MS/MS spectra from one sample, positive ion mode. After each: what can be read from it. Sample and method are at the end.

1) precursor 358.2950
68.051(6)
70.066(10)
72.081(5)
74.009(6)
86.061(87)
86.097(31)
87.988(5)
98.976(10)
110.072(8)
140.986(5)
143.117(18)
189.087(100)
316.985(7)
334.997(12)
Best ion formula, uncertain: C20H40NO4+. This spectrum alone may not be enough to confirm it. Much of the strong signal is not assigned to this ion. Eluted at 0.8 min.

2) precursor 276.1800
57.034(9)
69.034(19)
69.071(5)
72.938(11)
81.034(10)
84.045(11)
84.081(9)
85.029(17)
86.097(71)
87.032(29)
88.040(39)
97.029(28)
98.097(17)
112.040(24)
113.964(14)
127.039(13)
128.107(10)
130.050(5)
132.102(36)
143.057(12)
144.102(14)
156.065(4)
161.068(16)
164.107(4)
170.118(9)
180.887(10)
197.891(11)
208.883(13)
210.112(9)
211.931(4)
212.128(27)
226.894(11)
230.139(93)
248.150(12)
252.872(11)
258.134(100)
Likely inorganic or metal-containing ion. A better scan would help confirm this. Estimated probability 0.78. Eluted at 0.8 min.

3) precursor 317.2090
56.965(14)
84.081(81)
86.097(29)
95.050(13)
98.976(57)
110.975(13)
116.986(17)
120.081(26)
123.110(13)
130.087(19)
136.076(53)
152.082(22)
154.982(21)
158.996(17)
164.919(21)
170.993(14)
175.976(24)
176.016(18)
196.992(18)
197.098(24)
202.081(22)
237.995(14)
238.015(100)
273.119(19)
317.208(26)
Best ion formula, uncertain: C15H29N2O5+. A better scan would help confirm this. Eluted at 0.8 min.

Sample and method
Sample origin: Papio
Acquired on: Q Exactive
Preparation in this study: Baboon blood extracts; polar-C18 column, 12.5 min run, positive mode PRM on Q Exactive Plus.
Study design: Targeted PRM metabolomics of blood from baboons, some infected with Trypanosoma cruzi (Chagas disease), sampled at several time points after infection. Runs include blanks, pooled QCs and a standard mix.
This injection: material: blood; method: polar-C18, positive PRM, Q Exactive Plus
Title: Massive UTEP BB Pos PRM 04192019
Repository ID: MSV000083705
